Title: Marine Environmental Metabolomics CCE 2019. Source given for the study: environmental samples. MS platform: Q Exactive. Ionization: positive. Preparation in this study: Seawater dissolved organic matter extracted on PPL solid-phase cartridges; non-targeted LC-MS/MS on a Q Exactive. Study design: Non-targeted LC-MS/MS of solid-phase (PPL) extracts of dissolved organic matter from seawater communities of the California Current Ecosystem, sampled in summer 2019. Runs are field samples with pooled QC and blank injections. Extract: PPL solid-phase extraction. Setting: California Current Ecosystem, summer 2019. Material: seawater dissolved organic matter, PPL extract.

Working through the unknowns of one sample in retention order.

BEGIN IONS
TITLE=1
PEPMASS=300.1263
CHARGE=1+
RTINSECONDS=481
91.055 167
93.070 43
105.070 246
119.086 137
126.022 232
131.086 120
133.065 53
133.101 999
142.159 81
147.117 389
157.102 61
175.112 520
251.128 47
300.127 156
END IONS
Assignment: Ranked ion formulas (unconfirmed): C14H22NO4S+ (87% of fragment height). If right, neutral C14H21NO4S, [M+H]+. Under C14H22NO4S+: main product ions: 251.128 C14H19O4+, 175.112 C12H15O+, 157.102 C12H13+, 147.117 C11H15+, 133.101 C10H13+, 133.065 C9H9O+, 131.086 C10H11+, 126.022 C2H8NO3S+, 119.086 C9H11+, 105.070 C8H9+, 93.070 C7H9+, 91.055 C7H7+.

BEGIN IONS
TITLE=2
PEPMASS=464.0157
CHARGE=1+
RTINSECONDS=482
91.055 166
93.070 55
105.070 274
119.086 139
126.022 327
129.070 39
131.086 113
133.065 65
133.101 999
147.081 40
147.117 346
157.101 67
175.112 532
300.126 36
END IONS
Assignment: Small ions: 157.101 C12H13+, 147.117 C11H15+, 133.101 C10H13+, 131.086 C10H11+, 119.086 C9H11+, 105.070 C8H9+, 93.070 C7H9+, 91.055 C7H7+. Possible markers: 91.055 (benzyl or tropylium).

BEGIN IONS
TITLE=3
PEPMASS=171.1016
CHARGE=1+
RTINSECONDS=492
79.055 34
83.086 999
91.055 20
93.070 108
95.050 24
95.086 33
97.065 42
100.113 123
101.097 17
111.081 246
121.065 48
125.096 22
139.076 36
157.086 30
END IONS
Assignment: Ion C9H15O3+, likely [M+H]+ of C9H14O3; structure open. Class: Lactones. Confidence 0.87.
Annotated peaks: 83.086 C6H11+; 93.070 C7H9+; 97.065 C6H9O+; 111.081 C7H11O+; 121.065 C8H9O+

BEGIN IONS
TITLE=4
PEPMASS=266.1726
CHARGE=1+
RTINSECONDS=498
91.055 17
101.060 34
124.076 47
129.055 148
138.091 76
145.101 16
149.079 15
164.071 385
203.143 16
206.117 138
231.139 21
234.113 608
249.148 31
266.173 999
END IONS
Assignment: Ion formula C13H25NNaO3+; adduct and structure open. Another ion of the same compound would help confirm this.

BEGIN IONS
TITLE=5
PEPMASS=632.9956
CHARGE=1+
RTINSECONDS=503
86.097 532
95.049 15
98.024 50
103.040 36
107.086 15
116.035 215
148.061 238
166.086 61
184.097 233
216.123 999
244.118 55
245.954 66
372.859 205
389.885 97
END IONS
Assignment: Small ions: 116.035 C4H6NO3+, 86.097 C5H12N+. Possible markers: 86.097 (leucine or isoleucine immonium).

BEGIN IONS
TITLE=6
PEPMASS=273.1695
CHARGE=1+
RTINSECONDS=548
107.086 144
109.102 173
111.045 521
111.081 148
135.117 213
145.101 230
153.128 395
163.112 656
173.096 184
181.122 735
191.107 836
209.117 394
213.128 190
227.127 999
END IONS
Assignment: Ion C14H25O5+, likely [M+H]+ of C14H24O5; structure open. Confidence 0.99.
Annotated peaks: 107.086 C8H11+; 109.102 C8H13+; 111.045 C6H7O2+; 111.081 C7H11O+; 135.117 C10H15+; 145.101 C11H13+; 153.128 C10H17O+; 163.112 C11H15O+; 173.096 C12H13O+; 181.122 C11H17O2+; 191.107 C12H15O2+

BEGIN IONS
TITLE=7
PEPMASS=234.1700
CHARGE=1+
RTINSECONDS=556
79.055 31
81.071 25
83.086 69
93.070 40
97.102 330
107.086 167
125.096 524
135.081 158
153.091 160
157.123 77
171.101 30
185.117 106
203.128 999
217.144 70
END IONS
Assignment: Tentatively Dimethyl azelate, COC(=O)CCCCCCCC(=O)OC (C11H20O4, [M+NH4]+). Confidence 0.52.
Structure candidates for C11H20O4 [M+NH4]+, most likely first: Dimethyl azelate, COC(=O)CCCCCCCC(=O)OC: 0.52; 10-Methoxy-10-oxodecanoic acid, COC(=O)CCCCCCCCC(=O)O: 0.06; other: 0.42
Annotated peaks: 83.086 C6H11+; 97.102 C7H13+; 107.086 C8H11+; 125.096 C8H13O+; 135.081 C9H11O+; 153.091 C9H13O2+; 157.123 C9H17O2+; 185.117 C10H17O3+; 203.128 C10H19O4+; 217.144 C11H21O4+

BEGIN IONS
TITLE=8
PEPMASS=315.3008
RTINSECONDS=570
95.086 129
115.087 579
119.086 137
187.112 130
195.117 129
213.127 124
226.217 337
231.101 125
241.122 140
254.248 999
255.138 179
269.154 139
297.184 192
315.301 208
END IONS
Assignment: Ion C18H39N2O2+, likely [M+H]+ of C18H38N2O2; structure open. Confidence 0.85.
Annotated peaks: 95.086 C7H11+; 115.087 C5H11N2O+; 119.086 C9H11+; 226.217 C14H28NO+; 254.248 C16H32NO+; 315.301 precursor

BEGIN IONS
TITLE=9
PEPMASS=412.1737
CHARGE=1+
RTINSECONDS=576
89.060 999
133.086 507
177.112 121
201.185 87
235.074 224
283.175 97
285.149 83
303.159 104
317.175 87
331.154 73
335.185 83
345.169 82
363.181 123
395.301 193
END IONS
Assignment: Small ions: 133.086 C6H13O3+, 89.060 C4H9O2+. Possible markers: 133.086 (polyethylene glycol unit), 89.060 (polyethylene glycol unit).

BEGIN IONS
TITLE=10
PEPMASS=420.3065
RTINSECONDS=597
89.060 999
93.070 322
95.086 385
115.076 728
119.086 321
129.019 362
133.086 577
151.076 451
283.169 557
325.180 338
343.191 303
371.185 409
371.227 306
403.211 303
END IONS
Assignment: Small ions: 151.076 C9H11O2+, 133.086 C6H13O3+, 129.019 C5H5O4+, 119.086 C9H11+, 115.076 C6H11O2+, 95.086 C7H11+, 93.070 C7H9+, 89.060 C4H9O2+. Possible markers: 133.086 (polyethylene glycol unit), 89.060 (polyethylene glycol unit). Ranked ion formulas (unconfirmed): C20H42N3O6+ (58% of fragment height).

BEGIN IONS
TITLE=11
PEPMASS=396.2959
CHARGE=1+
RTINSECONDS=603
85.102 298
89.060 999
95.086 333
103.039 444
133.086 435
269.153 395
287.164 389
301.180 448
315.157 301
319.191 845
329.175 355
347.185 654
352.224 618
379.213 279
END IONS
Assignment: Ion C19H42NO7+, likely [M+NH4]+ of C19H38O7; structure open. This scan alone may not settle the call. Confidence 0.91.
Annotated peaks: 85.102 C6H13+; 89.060 C4H9O2+; 95.086 C7H11+; 103.039 C4H7O3+; 133.086 C6H13O3+

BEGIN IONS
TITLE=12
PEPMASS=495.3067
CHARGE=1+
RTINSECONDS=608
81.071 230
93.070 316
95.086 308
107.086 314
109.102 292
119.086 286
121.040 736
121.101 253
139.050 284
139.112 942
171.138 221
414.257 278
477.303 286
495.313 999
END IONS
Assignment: Small ions: 139.112 C9H15O+, 121.101 C9H13+, 119.086 C9H11+, 109.102 C8H13+, 107.086 C8H11+, 95.086 C7H11+, 93.070 C7H9+, 81.071 C6H9+. Ranked ion formulas (unconfirmed): C26H43N2O7+ (81% of fragment height).

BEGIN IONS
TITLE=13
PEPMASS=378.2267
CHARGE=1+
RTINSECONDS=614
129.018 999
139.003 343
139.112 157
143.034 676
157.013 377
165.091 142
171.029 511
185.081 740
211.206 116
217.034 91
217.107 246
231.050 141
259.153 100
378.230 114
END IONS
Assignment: Tentative composition C21H32NO5+. This scan alone may not settle the call. Confidence 0.85.
Annotated peaks: 129.018 C5H5O4+; 139.112 C9H15O+; 143.034 C6H7O4+; 157.013 C6H5O5+; 165.091 C10H13O2+; 171.029 C7H7O5+; 185.081 C9H13O4+; 211.206 C14H27O+; 217.107 C10H17O5+; 378.230 precursor

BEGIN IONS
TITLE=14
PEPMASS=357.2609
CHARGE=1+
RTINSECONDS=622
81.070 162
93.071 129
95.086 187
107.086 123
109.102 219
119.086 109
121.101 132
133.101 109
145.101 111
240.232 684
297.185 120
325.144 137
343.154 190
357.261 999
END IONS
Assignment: Ion C18H38NaO5+, likely [M+Na]+ of C18H38O5; structure open. Class: Organooxygen compounds. Another ion of the same compound would help confirm this. Confidence 0.92.
Annotated peaks: 81.070 C6H9+; 93.071 C7H9+; 95.086 C7H11+; 107.086 C8H11+; 109.102 C8H13+; 119.086 C9H11+; 121.101 C9H13+; 133.101 C10H13+; 145.101 C11H13+; 357.261 precursor

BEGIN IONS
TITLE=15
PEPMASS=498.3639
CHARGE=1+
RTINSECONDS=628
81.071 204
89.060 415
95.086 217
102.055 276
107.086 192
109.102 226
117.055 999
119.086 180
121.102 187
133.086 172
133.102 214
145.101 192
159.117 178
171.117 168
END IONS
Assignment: Tentative composition C24H52NO9+. This spectrum alone may not be enough to confirm it. Confidence 0.67.
Annotated peaks: 81.071 C6H9+; 89.060 C4H9O2+; 95.086 C7H11+; 107.086 C8H11+; 109.102 C8H13+; 117.055 C5H9O3+; 119.086 C9H11+; 121.102 C9H13+; 133.086 C6H13O3+; 133.102 C10H13+; 145.101 C11H13+; 159.117 C12H15+; 171.117 C13H15+

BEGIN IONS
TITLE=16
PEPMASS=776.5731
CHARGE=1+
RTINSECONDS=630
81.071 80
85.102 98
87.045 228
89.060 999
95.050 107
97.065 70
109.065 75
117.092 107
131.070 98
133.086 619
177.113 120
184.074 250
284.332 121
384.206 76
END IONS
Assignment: Ion C38H82NO14+, likely [M+NH4]+ of C38H78O14; structure open. Confidence 0.85.
Structure candidates for C38H78O14 [M+NH4]+, most likely first: CCCCCCCCCCCCOCCOCCOCCOCCOCCOCCOCCOCCOCCOCCOCCOCCOCCO: 0.30; other: 0.70
Annotated peaks: 81.071 C6H9+; 85.102 C6H13+; 87.045 C4H7O2+; 89.060 C4H9O2+; 95.050 C6H7O+; 97.065 C6H9O+; 109.065 C7H9O+; 117.092 C6H13O2+; 131.070 C6H11O3+; 133.086 C6H13O3+; 177.113 C8H17O4+; 184.074 C9H12O4+•; 284.332 C19H42N+

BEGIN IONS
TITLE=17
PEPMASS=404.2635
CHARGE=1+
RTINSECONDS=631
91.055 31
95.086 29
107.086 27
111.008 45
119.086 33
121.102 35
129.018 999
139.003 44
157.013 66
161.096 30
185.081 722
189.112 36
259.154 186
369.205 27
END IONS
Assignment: Ion C20H38NO7+, likely [M+NH4]+ of C20H34O7; structure open. Confidence 0.84.
Annotated peaks: 111.008 C5H3O3+; 129.018 C5H5O4+; 157.013 C6H5O5+; 185.081 C9H13O4+; 259.154 C13H23O5+

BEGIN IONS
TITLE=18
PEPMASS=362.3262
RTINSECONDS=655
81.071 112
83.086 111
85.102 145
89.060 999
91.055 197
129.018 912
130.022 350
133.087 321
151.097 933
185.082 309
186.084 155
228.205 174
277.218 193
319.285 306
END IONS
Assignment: Tentative composition C20H44NO4+. Confidence 0.65.
Annotated peaks: 81.071 C6H9+; 83.086 C6H11+; 85.102 C6H13+; 91.055 C7H7+; 151.097 C6H15O4+; 319.285 C18H39O4+

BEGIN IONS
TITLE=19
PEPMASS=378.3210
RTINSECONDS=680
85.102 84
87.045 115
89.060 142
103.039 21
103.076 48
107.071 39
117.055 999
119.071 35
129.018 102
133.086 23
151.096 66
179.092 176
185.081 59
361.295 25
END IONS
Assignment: [M+NH4]+ of C20H40O5; a weak lead is methyl 2-[2-(2-tridecoxyethoxy)ethoxy]acetate, CCCCCCCCCCCCCOCCOCCOCC(=O)OC or something close to it. Confidence 0.53.
Structure candidates for C20H40O5 [M+NH4]+, most likely first: methyl 2-[2-(2-tridecoxyethoxy)ethoxy]acetate, CCCCCCCCCCCCCOCCOCCOCC(=O)OC: 0.53; other: 0.47
Annotated peaks: 85.102 C6H13+; 87.045 C4H7O2+; 103.076 C5H11O2+; 117.055 C5H9O3+; 151.096 C6H15O4+; 179.092 C7H15O5+

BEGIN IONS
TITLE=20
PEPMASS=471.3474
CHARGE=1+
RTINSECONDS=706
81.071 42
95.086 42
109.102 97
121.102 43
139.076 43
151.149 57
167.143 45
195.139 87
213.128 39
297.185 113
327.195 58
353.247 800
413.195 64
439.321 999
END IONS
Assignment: Ion C30H47O4+, likely [M+H]+ of C30H46O4; structure open. Confidence 0.87.
Annotated peaks: 81.071 C6H9+; 95.086 C7H11+; 109.102 C8H13+; 121.102 C9H13+; 139.076 C8H11O2+; 151.149 C11H19+; 167.143 C11H19O+; 195.139 C12H19O2+; 327.195 C21H27O3+; 439.321 C29H43O3+

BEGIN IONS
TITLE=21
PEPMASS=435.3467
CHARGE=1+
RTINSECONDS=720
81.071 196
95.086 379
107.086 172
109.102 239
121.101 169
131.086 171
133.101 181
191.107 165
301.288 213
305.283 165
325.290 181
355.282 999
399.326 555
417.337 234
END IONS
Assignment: Ion formula C27H47O4+; adduct and structure open. Confidence 1.00.
Annotated peaks: 81.071 C6H9+; 95.086 C7H11+; 107.086 C8H11+; 109.102 C8H13+; 121.101 C9H13+; 131.086 C10H11+; 133.101 C10H13+; 191.107 C12H15O2+; 325.290 C24H37+; 399.326 C27H43O2+; 417.337 C27H45O3+

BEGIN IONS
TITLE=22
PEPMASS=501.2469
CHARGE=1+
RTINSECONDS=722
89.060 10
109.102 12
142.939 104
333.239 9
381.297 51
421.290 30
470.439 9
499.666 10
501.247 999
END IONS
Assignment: Small ions: 109.102 C8H13+, 89.060 C4H9O2+.

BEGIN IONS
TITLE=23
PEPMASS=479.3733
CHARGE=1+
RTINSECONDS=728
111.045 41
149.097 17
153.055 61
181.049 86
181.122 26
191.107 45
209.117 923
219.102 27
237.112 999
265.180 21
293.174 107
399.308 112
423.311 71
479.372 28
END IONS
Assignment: Ion C29H51O5+, likely [M+H]+ of C29H50O5; structure open. Confidence 0.86.
Annotated peaks: 111.045 C6H7O2+; 153.055 C8H9O3+; 181.049 C9H9O4+; 191.107 C12H15O2+; 209.117 C12H17O3+; 237.112 C13H17O4+; 423.311 C25H43O5+; 479.372 precursor
